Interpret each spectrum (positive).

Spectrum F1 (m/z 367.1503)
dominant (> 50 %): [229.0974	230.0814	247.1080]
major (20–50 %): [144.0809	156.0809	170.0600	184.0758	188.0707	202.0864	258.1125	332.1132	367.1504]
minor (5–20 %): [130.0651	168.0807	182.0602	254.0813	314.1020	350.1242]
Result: Losses from the precursor: NH3 to 350.1242, H2O + NH3 to 332.1132. Ranked ion formulas (unconfirmed): C17H23N2O7+ (97% of fragment height). The first would be C17H22N2O7 as [M+H]+. Assuming C17H23N2O7+: fragments: 350.1242 C17H20NO7+, 332.1132 C17H18NO6+, 314.1020 C17H16NO5+, 258.1125 C15H16NO3+, 254.0813 C15H12NO3+, 247.1080 C13H15N2O3+, 230.0814 C13H12NO3+, 229.0974 C13H13N2O2+, 202.0864 C12H12NO2+, 188.0707 C11H10NO2+, 184.0758 C12H10NO+, 182.0602 C12H8NO+, 170.0600 C11H8NO+, 168.0807 C12H10N+, 156.0809 C11H10N+, 144.0809 C10H10N+, 130.0651 C9H8N+. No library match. It comes off at 1.5 min.

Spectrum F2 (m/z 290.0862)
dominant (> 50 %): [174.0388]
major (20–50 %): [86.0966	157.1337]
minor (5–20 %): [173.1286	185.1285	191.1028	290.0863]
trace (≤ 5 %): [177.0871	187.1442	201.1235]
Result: Likely formula C10H13N5O4 ([M+Na]+, ion C10H13N5NaO4+). A better scan would help confirm this. It comes off at 1.1 min.
Possible structures for C10H13N5O4 [M+Na]+ (probability): 2'-Deoxyguanosine, N=c1nc(O)c2ncn(C3CC(O)C(CO)O3)c2[nH]1: 32% | Nc1nc(=O)c2ncn(C3OC(CO)CC3O)c2[nH]1: 5% | not listed: 63%
Fragment ions: 290.0863: precursor | 174.0388: C5H5N5NaO+

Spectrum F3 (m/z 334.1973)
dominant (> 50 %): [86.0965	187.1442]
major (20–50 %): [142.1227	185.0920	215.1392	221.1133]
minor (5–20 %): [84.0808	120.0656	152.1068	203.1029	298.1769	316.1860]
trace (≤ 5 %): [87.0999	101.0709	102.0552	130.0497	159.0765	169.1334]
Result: [M+H]+ of C14H27N3O6; a weak lead is Thr-Thr-Ile, CCC(C)C(NC(=O)C(NC(=O)C(N)C(C)O)C(C)O)C(=O)O or something close to it. Likely class: Polypeptides. It comes off at 1.7 min.
Fragment ions: 298.1769: C14H24N3O4+ (loss of 2 H2O) | 221.1133: C8H17N2O5+ | 215.1392: C10H19N2O3+ | 203.1029: C8H15N2O4+ | 187.1442: C9H19N2O2+ | 185.0920: C8H13N2O3+ | 159.0765: C6H11N2O3+ | 152.1068: C9H14NO+ | 142.1227: C8H16NO+ | 130.0497: C5H8NO3+ | 120.0656: C4H10NO3+ | 101.0709: C4H9N2O+ | 86.0965: C5H12N+ | 84.0808: C5H10N+

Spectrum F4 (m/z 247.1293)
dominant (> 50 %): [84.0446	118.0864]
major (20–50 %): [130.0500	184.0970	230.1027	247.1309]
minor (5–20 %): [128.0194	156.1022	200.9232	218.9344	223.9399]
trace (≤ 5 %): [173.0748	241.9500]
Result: [M+H]+ of C10H18N2O5, probably gamma-glutamylvaline, CC(C)C(NC(=O)CCC(N)C(=O)O)C(=O)O. Likely class: Carboxylic acids and derivatives. It comes off at 1.3 min.
Possible structures for C10H18N2O5 [M+H]+ (probability): gamma-glutamylvaline, CC(C)C(NC(=O)CCC(N)C(=O)O)C(=O)O: 71% | 2-amino-5-[[(1S)-1-carboxybutyl]amino]-5-oxopentanoic acid, CCCC(NC(=O)CCC(N)C(=O)O)C(=O)O: 8% | not listed: 21%
Fragment ions: 247.1309: precursor | 230.1027: C10H16NO5+ (loss of NH3) | 184.0970: C9H14NO3+ (loss of CH5NO2) | 156.1022: C8H14NO2+ (loss of C2H5NO3) | 130.0500: C5H8NO3+ (piece *C(=O)CCC(N)C(=O)O) | 118.0864: C5H12NO2+ (piece *NC(C(=O)O)C(C)C) | 84.0446: C4H6NO+

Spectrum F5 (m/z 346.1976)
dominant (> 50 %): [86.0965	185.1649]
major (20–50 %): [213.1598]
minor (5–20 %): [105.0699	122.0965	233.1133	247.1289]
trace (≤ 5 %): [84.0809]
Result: Likely formula C15H27N3O6 ([M+H]+, ion C15H28N3O6+). Likely class: Polypeptides. It comes off at 2.1 min.
Possible structures for C15H27N3O6 [M+H]+ (probability): Leu-Val-Asp, CC(C)CC(N)C(=O)NC(C(=O)NC(CC(=O)O)C(=O)O)C(C)C: 30% | Ile-Val-Asp, CCC(C)C(N)C(=O)NC(C(=O)NC(CC(=O)O)C(=O)O)C(C)C: 10% | not listed: 60%
Fragment ions: 247.1289: C10H19N2O5+ (loss of C5H9NO) | 233.1133: C9H17N2O5+ | 213.1598: C11H21N2O2+ | 185.1649: C10H21N2O+ | 122.0965: C8H12N+ | 105.0699: C8H9+ | 86.0965: C5H12N+ | 84.0809: C5H10N+

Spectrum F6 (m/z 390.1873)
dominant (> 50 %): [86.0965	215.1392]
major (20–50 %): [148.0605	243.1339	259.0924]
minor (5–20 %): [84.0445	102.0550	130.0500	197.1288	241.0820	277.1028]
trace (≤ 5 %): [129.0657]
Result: [M+H]+ of C16H27N3O8; a weak lead is Leu-Glu-Glu, CC(C)CC(N)C(=O)NC(CCC(=O)O)C(=O)NC(CCC(=O)O)C(=O)O or something close to it. Likely class: Polypeptides. It comes off at 1.4 min.
Possible structures for C16H27N3O8 [M+H]+ (probability): Leu-Glu-Glu, CC(C)CC(N)C(=O)NC(CCC(=O)O)C(=O)NC(CCC(=O)O)C(=O)O: 40% | Ile-Glu-Glu, CCC(C)C(N)C(=O)NC(CCC(=O)O)C(=O)NC(CCC(=O)O)C(=O)O: 6% | not listed: 54%
Fragment ions: 277.1028: C10H17N2O7+ | 259.0924: C10H15N2O6+ | 243.1339: C11H19N2O4+ | 241.0820: C10H13N2O5+ | 215.1392: C10H19N2O3+ | 197.1288: C10H17N2O2+ | 148.0605: C5H10NO4+ | 130.0500: C5H8NO3+ | 129.0657: C5H9N2O2+ | 102.0550: C4H8NO2+ | 86.0965: C5H12N+ | 84.0445: C4H6NO+

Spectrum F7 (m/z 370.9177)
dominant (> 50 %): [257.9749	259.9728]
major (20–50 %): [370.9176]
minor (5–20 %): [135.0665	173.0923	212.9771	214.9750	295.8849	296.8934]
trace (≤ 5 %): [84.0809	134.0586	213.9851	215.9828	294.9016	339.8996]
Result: Likely inorganic or metal-containing ion. It comes off at 1.9 min.

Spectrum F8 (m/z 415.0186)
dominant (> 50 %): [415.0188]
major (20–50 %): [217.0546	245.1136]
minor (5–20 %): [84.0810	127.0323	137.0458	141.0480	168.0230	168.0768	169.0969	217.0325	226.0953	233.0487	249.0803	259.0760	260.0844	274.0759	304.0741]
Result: Low-mass fragments fit 169.0969 C8H13N2O2+, 168.0768 C7H10N3O2+, 137.0458 C5H5N4O+, 84.0810 C5H10N+. Commonly read as 84.0810 (lysine or pipecolate immonium), though other structures fit. No confident formula. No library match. It comes off at 1.4 min.

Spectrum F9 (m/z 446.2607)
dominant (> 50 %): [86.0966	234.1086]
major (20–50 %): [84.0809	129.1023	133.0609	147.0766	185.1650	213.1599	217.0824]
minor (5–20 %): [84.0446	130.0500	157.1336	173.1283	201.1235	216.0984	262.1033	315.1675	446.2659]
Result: Likely formula C19H35N5O7 ([M+H]+, ion C19H36N5O7+). A better scan would help confirm this. It comes off at 1.4 min.
Fragment ions: 446.2659: precursor | 315.1675: C13H23N4O5+ | 262.1033: C9H16N3O6+ | 234.1086: C8H16N3O5+ | 217.0824: C8H13N2O5+ | 216.0984: C8H14N3O4+ | 213.1599: C11H21N2O2+ | 201.1235: C9H17N2O3+ | 185.1650: C10H21N2O+ | 173.1283: C8H17N2O2+ | 157.1336: C8H17N2O+ | 147.0766: C5H11N2O3+ | 133.0609: C4H9N2O3+ | 130.0500: C5H8NO3+ | 129.1023: C6H13N2O+ | 86.0966: C5H12N+ | 84.0809: C5H10N+ | 84.0446: C4H6NO+

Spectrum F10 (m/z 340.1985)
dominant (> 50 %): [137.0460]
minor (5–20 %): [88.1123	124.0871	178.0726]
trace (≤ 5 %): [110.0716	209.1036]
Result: Low-mass fragments fit 137.0460 C5H5N4O+, 124.0871 C6H10N3+, 88.1123 C5H14N+. No confident formula. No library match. It comes off at 1.2 min.

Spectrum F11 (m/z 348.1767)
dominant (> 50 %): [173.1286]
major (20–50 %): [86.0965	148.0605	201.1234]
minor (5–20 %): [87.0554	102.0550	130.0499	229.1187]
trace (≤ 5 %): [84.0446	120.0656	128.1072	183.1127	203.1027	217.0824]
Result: Likely formula C14H25N3O7 ([M+H]+, ion C14H26N3O7+). Likely class: Polypeptides. It comes off at 1.5 min.
Possible structures for C14H25N3O7 [M+H]+ (probability): Leu-Ser-Glu, CC(C)CC(N)C(=O)NC(CO)C(=O)NC(CCC(=O)O)C(=O)O: 17% | not listed: 83%
Fragment ions: 229.1187: C10H17N2O4+ | 217.0824: C8H13N2O5+ | 201.1234: C9H17N2O3+ | 183.1127: C9H15N2O2+ | 173.1286: C8H17N2O2+ | 148.0605: C5H10NO4+ | 130.0499: C5H8NO3+ | 128.1072: C7H14NO+ | 102.0550: C4H8NO2+ | 87.0554: C3H7N2O+ | 86.0965: C5H12N+

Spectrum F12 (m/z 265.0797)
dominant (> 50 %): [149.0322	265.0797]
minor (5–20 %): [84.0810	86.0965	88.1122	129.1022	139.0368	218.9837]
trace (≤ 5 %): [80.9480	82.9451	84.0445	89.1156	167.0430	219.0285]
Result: [M+Na]+ of C10H14N2O5; best candidate, uncertain: Thymidine, Cc1cn(C2CC(O)C(CO)O2)c(=O)[nH]c1=O. Likely class: Pyrimidine nucleosides. It comes off at 1.4 min.
Possible structures for C10H14N2O5 [M+Na]+ (probability): Thymidine, Cc1cn(C2CC(O)C(CO)O2)c(=O)[nH]c1=O: 52% | Cc1cn(C2OCC(O)C2CO)c(=O)nc1O: 4% | not listed: 44%
Fragment ions: 265.0797: precursor | 149.0322: C5H6N2NaO2+ | 139.0368: C5H8NaO3+ | 129.1022: C6H13N2O+ | 86.0965: C5H12N+ | 84.0810: C5H10N+ | 84.0445: C4H6NO+

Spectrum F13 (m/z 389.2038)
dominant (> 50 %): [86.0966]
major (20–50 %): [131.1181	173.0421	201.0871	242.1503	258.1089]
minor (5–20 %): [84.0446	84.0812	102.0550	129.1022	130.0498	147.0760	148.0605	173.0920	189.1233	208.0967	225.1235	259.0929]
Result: [M+H]+ of C16H28N4O7; a weak lead is Leu-Gln-Glu, CC(C)CC(N)C(=O)NC(CCC(N)=O)C(=O)NC(CCC(=O)O)C(=O)O or something close to it. It comes off at 1.3 min.
Possible structures for C16H28N4O7 [M+H]+ (probability): Ile-Gln-Glu, CCC(C)C(N)C(=O)NC(CCC(N)=O)C(=O)NC(CCC(=O)O)C(=O)O: 17% | Leu-Gln-Glu, CC(C)CC(N)C(=O)NC(CCC(N)=O)C(=O)NC(CCC(=O)O)C(=O)O: 11% | not listed: 72%
Fragment ions: 259.0929: C10H15N2O6+ | 258.1089: C10H16N3O5+ | 242.1503: C11H20N3O3+ | 225.1235: C11H17N2O3+ | 208.0967: C11H14NO3+ | 201.0871: C8H13N2O4+ | 189.1233: C8H17N2O3+ | 173.0920: C7H13N2O3+ | 148.0605: C5H10NO4+ | 147.0760: C5H11N2O3+ | 131.1181: C6H15N2O+ | 130.0498: C5H8NO3+ | 129.1022: C6H13N2O+ | 102.0550: C4H8NO2+ | 86.0966: C5H12N+ | 84.0812: C5H10N+ | 84.0446: C4H6NO+

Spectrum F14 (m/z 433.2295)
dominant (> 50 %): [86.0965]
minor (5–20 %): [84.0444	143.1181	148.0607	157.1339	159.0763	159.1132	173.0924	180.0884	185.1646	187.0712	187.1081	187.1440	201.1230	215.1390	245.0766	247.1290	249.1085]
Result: Likely formula C18H32N4O8 ([M+H]+, ion C18H33N4O8+). It comes off at 2.1 min.
Fragment ions: 249.1085: C9H17N2O6+ | 247.1290: C10H19N2O5+ | 245.0766: C9H13N2O6+ | 215.1390: C10H19N2O3+ | 201.1230: C9H17N2O3+ | 187.1440: C9H19N2O2+ | 187.1081: C8H15N2O3+ | 187.0712: C7H11N2O4+ | 185.1646: C10H21N2O+ | 173.0924: C7H13N2O3+ | 159.1132: C7H15N2O2+ | 159.0763: C6H11N2O3+ | 157.1339: C8H17N2O+ | 148.0607: C5H10NO4+ | 143.1181: C7H15N2O+ | 86.0965: C5H12N+ | 84.0444: C4H6NO+

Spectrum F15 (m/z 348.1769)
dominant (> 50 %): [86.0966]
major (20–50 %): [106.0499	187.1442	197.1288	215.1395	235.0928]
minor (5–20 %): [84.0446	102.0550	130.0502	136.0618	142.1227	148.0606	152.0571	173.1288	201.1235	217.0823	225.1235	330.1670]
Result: [M+H]+ of C14H25N3O7; a weak lead is Glu-Leu-Ser, CC(C)CC(NC(=O)C(N)CCC(=O)O)C(=O)NC(CO)C(=O)O or something close to it. Likely class: Polypeptides. It comes off at 1.2 min.
Possible structures for C14H25N3O7 [M+H]+ (probability): Glu-Leu-Ser, CC(C)CC(NC(=O)C(N)CCC(=O)O)C(=O)NC(CO)C(=O)O: 4% | Leu-Glu-Ser, CC(C)CC(N)C(=O)NC(CCC(=O)O)C(=O)NC(CO)C(=O)O: 4% | Ile-Glu-Ser, CCC(C)C(N)C(=O)NC(CCC(=O)O)C(=O)NC(CO)C(=O)O: 4% | not listed: 88%
Fragment ions: 330.1670: C14H24N3O6+ (loss of H2O) | 235.0928: C8H15N2O6+ | 225.1235: C11H17N2O3+ | 217.0823: C8H13N2O5+ | 215.1395: C10H19N2O3+ | 201.1235: C9H17N2O3+ | 197.1288: C10H17N2O2+ | 187.1442: C9H19N2O2+ | 173.1288: C8H17N2O2+ | 148.0606: C5H10NO4+ | 142.1227: C8H16NO+ | 130.0502: C5H8NO3+ | 106.0499: C3H8NO3+ | 102.0550: C4H8NO2+ | 86.0966: C5H12N+ | 84.0446: C4H6NO+

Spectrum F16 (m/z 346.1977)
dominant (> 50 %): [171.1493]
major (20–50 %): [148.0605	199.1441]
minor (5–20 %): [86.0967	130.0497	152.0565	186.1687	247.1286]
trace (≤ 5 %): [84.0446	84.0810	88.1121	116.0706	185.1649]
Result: [M+H]+ of C15H27N3O6; a weak lead is Val-Val-Glu, CC(C)C(N)C(=O)NC(C(=O)NC(CCC(=O)O)C(=O)O)C(C)C or something close to it. Likely class: Polypeptides. It comes off at 1.2 min.
Possible structures for C15H27N3O6 [M+H]+ (probability): Val-Val-Glu, CC(C)C(N)C(=O)NC(C(=O)NC(CCC(=O)O)C(=O)O)C(C)C: 53% | not listed: 47%
Fragment ions: 247.1286: C10H19N2O5+ (loss of C5H9NO) | 199.1441: C10H19N2O2+ | 171.1493: C9H19N2O+ | 152.0565: C4H10NO5+ | 148.0605: C5H10NO4+ | 130.0497: C5H8NO3+ | 86.0967: C5H12N+

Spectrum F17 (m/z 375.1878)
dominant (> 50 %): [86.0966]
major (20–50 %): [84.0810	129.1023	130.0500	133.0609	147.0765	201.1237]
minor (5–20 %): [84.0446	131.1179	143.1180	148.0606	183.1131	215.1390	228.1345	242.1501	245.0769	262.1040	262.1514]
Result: [M+H]+ of C15H26N4O7; a weak lead is Ile-Asp-Gln, CCC(C)C(N)C(=O)NC(CC(=O)O)C(=O)NC(CCC(N)=O)C(=O)O or something close to it. It comes off at 1.1 min.
Fragment ions: 262.1040: C9H16N3O6+ | 245.0769: C9H13N2O6+ | 242.1501: C11H20N3O3+ | 228.1345: C10H18N3O3+ | 215.1390: C10H19N2O3+ | 201.1237: C9H17N2O3+ | 183.1131: C9H15N2O2+ | 148.0606: C5H10NO4+ | 147.0765: C5H11N2O3+ | 143.1180: C7H15N2O+ | 133.0609: C4H9N2O3+ | 131.1179: C6H15N2O+ | 130.0500: C5H8NO3+ | 129.1023: C6H13N2O+ | 86.0966: C5H12N+ | 84.0810: C5H10N+ | 84.0446: C4H6NO+

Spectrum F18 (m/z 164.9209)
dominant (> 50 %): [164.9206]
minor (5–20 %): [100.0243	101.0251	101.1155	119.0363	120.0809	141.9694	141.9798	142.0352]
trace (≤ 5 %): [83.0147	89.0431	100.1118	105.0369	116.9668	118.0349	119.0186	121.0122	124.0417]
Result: No confident formula. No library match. It comes off at 1.3 min.

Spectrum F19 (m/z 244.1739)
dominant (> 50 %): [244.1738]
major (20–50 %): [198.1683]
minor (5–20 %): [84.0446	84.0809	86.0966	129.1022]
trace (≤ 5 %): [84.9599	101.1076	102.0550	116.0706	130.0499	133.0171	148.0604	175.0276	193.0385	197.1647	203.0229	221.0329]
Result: Best ion formula, uncertain: C12H23N2O3+. The selected precursor is its M+1 isotope peak. It comes off at 1.8 min.

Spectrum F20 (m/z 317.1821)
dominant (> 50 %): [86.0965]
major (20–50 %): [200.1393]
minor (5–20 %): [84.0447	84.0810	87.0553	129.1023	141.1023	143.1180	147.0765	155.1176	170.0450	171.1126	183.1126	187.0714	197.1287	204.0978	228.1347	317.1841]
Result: [M+H]+ of C13H24N4O5; a weak lead is Leu-Asn-Ala, CC(C)CC(N)C(=O)NC(CC(N)=O)C(=O)NC(C)C(=O)O or something close to it. Likely class: Polypeptides. It comes off at 1.6 min.
Possible structures for C13H24N4O5 [M+H]+ (probability): Leu-Asn-Ala, CC(C)CC(N)C(=O)NC(CC(N)=O)C(=O)NC(C)C(=O)O: 30% | Ile-Asn-Ala, CCC(C)C(N)C(=O)NC(CC(N)=O)C(=O)NC(C)C(=O)O: 13% | not listed: 57%
Fragment ions: 317.1841: precursor | 228.1347: C10H18N3O3+ (loss of C3H7NO2) | 204.0978: C7H14N3O4+ | 200.1393: C9H18N3O2+ | 197.1287: C10H17N2O2+ | 187.0714: C7H11N2O4+ | 183.1126: C9H15N2O2+ | 171.1126: C8H15N2O2+ | 170.0450: C7H8NO4+ | 155.1176: C8H15N2O+ | 147.0765: C5H11N2O3+ | 143.1180: C7H15N2O+ | 141.1023: C7H13N2O+ | 129.1023: C6H13N2O+ | 87.0553: C3H7N2O+ | 86.0965: C5H12N+ | 84.0810: C5H10N+ | 84.0447: C4H6NO+

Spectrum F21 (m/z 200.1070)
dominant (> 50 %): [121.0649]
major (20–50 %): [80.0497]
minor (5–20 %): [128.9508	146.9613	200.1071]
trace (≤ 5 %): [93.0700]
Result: Ion formula C13H14NO+; adduct and structure open. It comes off at 1.8 min.
Possible structures (probability): 4-(2-pyridin-1-ium-1-ylethyl)phenolate, [O-]c1ccc(CC[n+]2ccccc2)cc1 as [M]+: 49% | 2-(2-pyridin-1-ium-1-ylethyl)phenol, Oc1ccccc1CC[n+]1ccccc1 as [M]+: 7% | not listed: 44%
Fragment ions: 200.1071: precursor | 121.0649: C8H9O+ (loss of C5H5N) | 80.0497: C5H6N+

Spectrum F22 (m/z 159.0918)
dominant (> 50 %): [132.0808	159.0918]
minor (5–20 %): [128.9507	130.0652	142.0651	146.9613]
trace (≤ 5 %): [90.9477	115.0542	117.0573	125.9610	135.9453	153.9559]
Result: Likely formula C10H10N2 ([M+H]+, ion C10H11N2+). It comes off at 1.7 min.
Fragment ions: 159.0918: precursor | 142.0651: C10H8N+ (loss of NH3) | 132.0808: C9H10N+ (loss of HCN) | 130.0652: C9H8N+ (loss of CH3N) | 115.0542: C9H7+ (loss of CH4N2)

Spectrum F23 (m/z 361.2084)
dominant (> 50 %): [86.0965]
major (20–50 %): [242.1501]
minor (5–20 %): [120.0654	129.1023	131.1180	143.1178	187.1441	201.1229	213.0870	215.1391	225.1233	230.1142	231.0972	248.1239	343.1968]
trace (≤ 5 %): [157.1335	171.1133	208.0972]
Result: [M+H]+ of C15H28N4O6; a weak lead is Leu-Gln-Thr, CC(C)CC(N)C(=O)NC(CCC(N)=O)C(=O)NC(C(=O)O)C(C)O or something close to it. It comes off at 1.6 min.
Possible structures for C15H28N4O6 [M+H]+ (probability): Leu-Gln-Thr, CC(C)CC(N)C(=O)NC(CCC(N)=O)C(=O)NC(C(=O)O)C(C)O: 33% | Leu-Thr-Gln, CC(C)CC(N)C(=O)NC(C(=O)NC(CCC(N)=O)C(=O)O)C(C)O: 5% | Ile-Gln-Thr, CCC(C)C(N)C(=O)NC(CCC(N)=O)C(=O)NC(C(=O)O)C(C)O: 5% | not listed: 57%
Fragment ions: 248.1239: C9H18N3O5+ | 242.1501: C11H20N3O3+ | 231.0972: C9H15N2O5+ | 230.1142: C9H16N3O4+ | 225.1233: C11H17N2O3+ | 215.1391: C10H19N2O3+ | 213.0870: C9H13N2O4+ | 201.1229: C9H17N2O3+ | 187.1441: C9H19N2O2+ | 171.1133: C8H15N2O2+ | 157.1335: C8H17N2O+ | 143.1178: C7H15N2O+ | 131.1180: C6H15N2O+ | 129.1023: C6H13N2O+ | 120.0654: C4H10NO3+ | 86.0965: C5H12N+

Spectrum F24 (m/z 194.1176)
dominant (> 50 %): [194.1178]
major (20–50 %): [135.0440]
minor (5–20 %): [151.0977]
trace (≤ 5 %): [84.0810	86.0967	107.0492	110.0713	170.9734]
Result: Ion formula C11H16NO2+; adduct and structure open. A better scan would help confirm this. It comes off at 1.7 min.
Fragment ions: 194.1178: precursor | 135.0440: C8H7O2+ (loss of C3H9N) | 107.0492: C7H7O+ (loss of C4H9NO) | 84.0810: C5H10N+

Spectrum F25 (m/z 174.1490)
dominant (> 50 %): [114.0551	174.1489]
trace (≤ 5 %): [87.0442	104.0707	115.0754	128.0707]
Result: Best ion formula, uncertain: C9H20NO2+. It comes off at 1.1 min.

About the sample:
Source given for the study: Coral
Acquired on: Q Exactive
Study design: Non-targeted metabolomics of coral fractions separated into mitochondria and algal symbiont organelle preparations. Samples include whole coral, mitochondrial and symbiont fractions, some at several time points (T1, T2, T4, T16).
Dataset: Coral Organelles
